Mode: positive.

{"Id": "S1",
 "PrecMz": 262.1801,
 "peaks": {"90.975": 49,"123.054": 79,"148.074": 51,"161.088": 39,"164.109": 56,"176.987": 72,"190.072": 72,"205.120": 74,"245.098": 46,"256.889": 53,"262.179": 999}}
Tentative composition C16H24NO2+. A better scan would help confirm this. Eluted at 757 s.

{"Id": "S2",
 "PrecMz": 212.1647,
 "peaks": {"75.058": 110,"97.102": [66, "C7H13+"],"130.085": [504, "C6H12NO2+"],"153.169": 100,"170.190": 56,"212.166": [999, "C12H22NO2+ (precursor)"]}}
The ion is C12H22NO2+. A better scan would help confirm this. Estimated probability 0.97. Eluted at 815 s.
Possible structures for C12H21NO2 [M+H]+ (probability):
- 1-(cyclohexylamino)cyclopentane-1-carboxylic acid, O=C(O)C1(NC2CCCCC2)CCCC1, p=12%
- other, p=88%

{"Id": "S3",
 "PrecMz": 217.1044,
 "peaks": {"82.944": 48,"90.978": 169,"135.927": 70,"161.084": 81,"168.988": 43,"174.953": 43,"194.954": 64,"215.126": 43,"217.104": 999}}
Likely inorganic or metal-containing ion. A better scan would help confirm this. Estimated probability 0.78. Eluted at 761 s.

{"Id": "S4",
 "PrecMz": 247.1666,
 "peaks": {"80.947": 126,"124.087": [999, "C6H10N3+"],"145.964": 91,"148.086": [97, "C8H10N3+"],"152.139": 111,"165.970": 71,"188.997": 91,"206.136": 57,"206.971": 57,"247.165": [388, "C12H19N6+ (precursor)"]}}
Tentative composition C12H19N6+. A better scan would help confirm this. Estimated probability 0.90. Eluted at 758 s.

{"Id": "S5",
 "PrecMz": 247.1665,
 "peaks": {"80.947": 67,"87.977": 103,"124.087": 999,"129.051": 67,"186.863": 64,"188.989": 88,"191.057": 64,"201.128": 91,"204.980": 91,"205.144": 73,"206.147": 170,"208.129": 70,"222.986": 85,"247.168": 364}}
Tentative composition C11H23N2O4+. A better scan would help confirm this. Much of the strong signal is not assigned to this ion. Eluted at 813 s.

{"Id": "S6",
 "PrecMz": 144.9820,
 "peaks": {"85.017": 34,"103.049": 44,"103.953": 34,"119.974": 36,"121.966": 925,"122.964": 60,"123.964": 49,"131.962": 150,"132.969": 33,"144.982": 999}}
Likely inorganic or metal-containing ion. Estimated probability 0.80. Eluted at 747 s.

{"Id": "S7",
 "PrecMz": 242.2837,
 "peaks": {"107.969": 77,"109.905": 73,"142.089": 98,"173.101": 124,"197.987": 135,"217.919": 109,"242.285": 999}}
The ion is C16H36N+. A better scan would help confirm this. Eluted at 740 s.

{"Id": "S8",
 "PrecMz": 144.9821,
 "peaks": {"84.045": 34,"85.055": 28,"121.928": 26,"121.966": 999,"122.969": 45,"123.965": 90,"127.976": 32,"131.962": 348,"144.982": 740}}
Likely inorganic or metal-containing ion. Estimated probability 0.80. Eluted at 749 s.

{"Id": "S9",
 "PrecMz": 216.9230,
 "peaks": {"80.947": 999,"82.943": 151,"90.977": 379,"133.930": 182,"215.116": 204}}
Likely inorganic or metal-containing ion. Estimated probability 0.65. Eluted at 794 s.

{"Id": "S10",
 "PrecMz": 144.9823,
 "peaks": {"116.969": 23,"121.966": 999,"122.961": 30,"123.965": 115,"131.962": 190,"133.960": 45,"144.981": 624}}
Likely inorganic or metal-containing ion. Estimated probability 0.80. Eluted at 813 s.

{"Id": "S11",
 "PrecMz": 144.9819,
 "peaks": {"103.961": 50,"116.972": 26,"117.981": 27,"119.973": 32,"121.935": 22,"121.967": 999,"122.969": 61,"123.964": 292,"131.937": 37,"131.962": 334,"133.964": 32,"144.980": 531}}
Likely inorganic or metal-containing ion. Estimated probability 0.80. Eluted at 782 s.

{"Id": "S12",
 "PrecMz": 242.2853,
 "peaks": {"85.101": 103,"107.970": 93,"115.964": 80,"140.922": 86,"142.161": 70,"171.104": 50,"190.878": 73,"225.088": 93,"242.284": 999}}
Tentative composition C16H36N+. A better scan would help confirm this. Eluted at 736 s.

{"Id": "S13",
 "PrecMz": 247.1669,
 "peaks": {"80.948": 96,"94.920": 74,"116.970": 49,"117.918": 99,"124.087": [999, "C6H10N3+"],"125.086": 115,"147.980": 88,"157.192": 38,"181.955": 55,"188.843": 121,"189.998": 77,"190.048": 82,"206.132": 66,"247.170": 121}}
Tentative composition C12H19N6+. A better scan would help confirm this. Estimated probability 0.90. Eluted at 816 s.

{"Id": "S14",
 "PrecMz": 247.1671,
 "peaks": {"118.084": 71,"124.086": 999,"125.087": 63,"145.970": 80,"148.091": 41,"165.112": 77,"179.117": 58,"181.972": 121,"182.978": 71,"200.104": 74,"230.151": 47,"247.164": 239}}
Tentative composition C12H19N6+. A better scan would help confirm this. Eluted at 809 s.

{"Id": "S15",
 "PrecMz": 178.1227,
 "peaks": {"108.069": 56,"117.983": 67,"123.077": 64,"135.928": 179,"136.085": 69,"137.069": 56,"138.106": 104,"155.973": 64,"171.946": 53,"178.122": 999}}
Tentative composition C11H16NO+. Eluted at 741 s.

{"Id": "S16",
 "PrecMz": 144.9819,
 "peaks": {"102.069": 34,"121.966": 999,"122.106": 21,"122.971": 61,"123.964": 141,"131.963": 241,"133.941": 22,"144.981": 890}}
Likely inorganic or metal-containing ion. Estimated probability 0.80. Eluted at 780 s.

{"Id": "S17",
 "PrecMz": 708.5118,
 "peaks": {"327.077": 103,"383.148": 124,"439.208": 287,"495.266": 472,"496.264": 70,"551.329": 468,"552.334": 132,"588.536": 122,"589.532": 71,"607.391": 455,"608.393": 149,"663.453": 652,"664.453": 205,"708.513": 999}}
Precursor loses C2H7N to 663.453. Formula candidates: C44H71NO4P+, score 0.13. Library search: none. Eluted at 805 s.

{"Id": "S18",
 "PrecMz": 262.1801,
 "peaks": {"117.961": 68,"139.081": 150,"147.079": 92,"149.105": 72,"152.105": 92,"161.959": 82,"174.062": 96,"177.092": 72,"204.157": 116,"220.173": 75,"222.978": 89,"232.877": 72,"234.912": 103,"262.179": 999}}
Tentative composition C16H24NO2+. Eluted at 755 s.

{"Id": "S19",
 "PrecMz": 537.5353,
 "peaks": {"281.294": [142, "C18H37N2+"],"282.212": 25,"282.279": [999, "C18H36NO+"],"283.284": 199,"284.288": 31,"299.307": 168,"300.310": 67,"310.305": 30,"537.537": [519, "C34H69N2O2+ (precursor)"]}}
Tentatively N-[2-(hexadecanoylamino)ethyl]hexadecanamide, CCCCCCCCCCCCCCCC(=O)NCCNC(=O)CCCCCCCCCCCCCCC or a related isomer (C34H68N2O2, [M+H]+). Class: Fatty Acyls. A better scan would help confirm this. Estimated probability 0.67. Eluted at 777 s.
Possible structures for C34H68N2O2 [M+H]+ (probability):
- N-[2-(hexadecanoylamino)ethyl]hexadecanamide, CCCCCCCCCCCCCCCC(=O)NCCNC(=O)CCCCCCCCCCCCCCC, p=67%
- other, p=33%

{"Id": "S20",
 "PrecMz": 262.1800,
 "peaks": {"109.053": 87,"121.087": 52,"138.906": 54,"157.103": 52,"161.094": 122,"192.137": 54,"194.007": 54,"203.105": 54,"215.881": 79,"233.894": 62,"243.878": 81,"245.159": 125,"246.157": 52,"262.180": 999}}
Tentative composition C16H24NO2+. A better scan would help confirm this. Eluted at 754 s.

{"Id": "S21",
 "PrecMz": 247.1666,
 "peaks": {"80.948": 196,"124.088": [999, "C6H10N3+"],"125.090": 84,"148.083": 69,"162.047": 79,"165.119": 55,"188.070": 77,"189.061": 59,"204.102": 64,"205.107": 79,"247.167": [265, "C12H19N6+ (precursor)"]}}
Tentative composition C12H19N6+. A better scan would help confirm this. Estimated probability 0.72. Eluted at 761 s.

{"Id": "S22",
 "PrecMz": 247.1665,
 "peaks": {"80.947": 75,"107.062": 44,"112.069": 40,"124.087": [999, "C6H10N3+"],"125.092": 122,"137.989": 44,"188.109": 42,"189.063": 52,"206.143": 40,"207.148": 65,"209.182": 23,"222.984": 23,"228.170": 38,"235.171": 23}}
Tentative composition C12H19N6+. A better scan would help confirm this. Estimated probability 0.90. Eluted at 759 s.

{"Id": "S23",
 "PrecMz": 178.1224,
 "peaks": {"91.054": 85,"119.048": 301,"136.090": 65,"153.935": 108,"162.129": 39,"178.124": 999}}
Precursor loses C3H9N to 119.048. Low-mass fragments fit 91.054 C7H7+. No formula scored well. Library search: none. Eluted at 809 s.

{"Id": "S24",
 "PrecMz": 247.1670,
 "peaks": {"80.949": 80,"89.989": 93,"107.964": 86,"124.031": 100,"124.087": [999, "C6H10N3+"],"125.087": 104,"148.085": 104,"165.117": 80,"181.978": 83,"190.118": 69,"199.987": 59,"204.985": 83,"207.197": 114,"247.164": [142, "C12H19N6+ (precursor)"]}}
Tentative composition C12H19N6+. A better scan would help confirm this. Estimated probability 0.90. Eluted at 793 s.

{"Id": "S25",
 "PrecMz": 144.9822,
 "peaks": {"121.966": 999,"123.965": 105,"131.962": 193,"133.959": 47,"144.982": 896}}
Likely inorganic or metal-containing ion. Estimated probability 0.80. Eluted at 816 s.

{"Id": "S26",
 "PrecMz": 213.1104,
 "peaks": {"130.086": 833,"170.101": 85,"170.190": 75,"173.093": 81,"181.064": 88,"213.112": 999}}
No formula scored well. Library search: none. Eluted at 794 s.

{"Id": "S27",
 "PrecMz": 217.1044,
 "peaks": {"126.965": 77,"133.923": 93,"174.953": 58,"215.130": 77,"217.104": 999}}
Likely inorganic or metal-containing ion. A better scan would help confirm this. Estimated probability 0.74. Eluted at 751 s.

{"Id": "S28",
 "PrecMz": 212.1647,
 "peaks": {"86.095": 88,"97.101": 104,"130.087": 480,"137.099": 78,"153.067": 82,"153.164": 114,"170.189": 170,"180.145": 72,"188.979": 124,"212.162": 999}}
Low-mass fragments fit 153.164 C11H21+, 97.101 C7H13+. No formula scored well. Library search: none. Eluted at 752 s.

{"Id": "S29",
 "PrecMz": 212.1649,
 "peaks": {"84.081": [86, "C5H10N+"],"93.069": [77, "C7H9+"],"130.048": 72,"130.087": [999, "C6H12NO2+"],"132.088": 95,"153.166": 52,"154.099": 86,"170.191": 192,"173.092": 77,"212.164": [542, "C12H22NO2+ (precursor)"]}}
The ion is C12H22NO2+. A better scan would help confirm this. Estimated probability 0.95. Eluted at 815 s.
Possible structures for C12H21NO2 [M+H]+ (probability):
- 1-(cyclohexylamino)cyclopentane-1-carboxylic acid, O=C(O)C1(NC2CCCCC2)CCCC1, p=12%
- other, p=88%

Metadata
Sample origin: Mus musculus
Mass spectrometer: Bruker impact HD (Q-TOF)
Study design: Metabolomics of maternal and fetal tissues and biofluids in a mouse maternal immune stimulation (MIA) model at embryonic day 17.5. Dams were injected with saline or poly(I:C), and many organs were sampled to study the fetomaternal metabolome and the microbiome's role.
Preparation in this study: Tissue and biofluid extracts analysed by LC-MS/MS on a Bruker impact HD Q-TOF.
Time: embryonic day 17.5
Data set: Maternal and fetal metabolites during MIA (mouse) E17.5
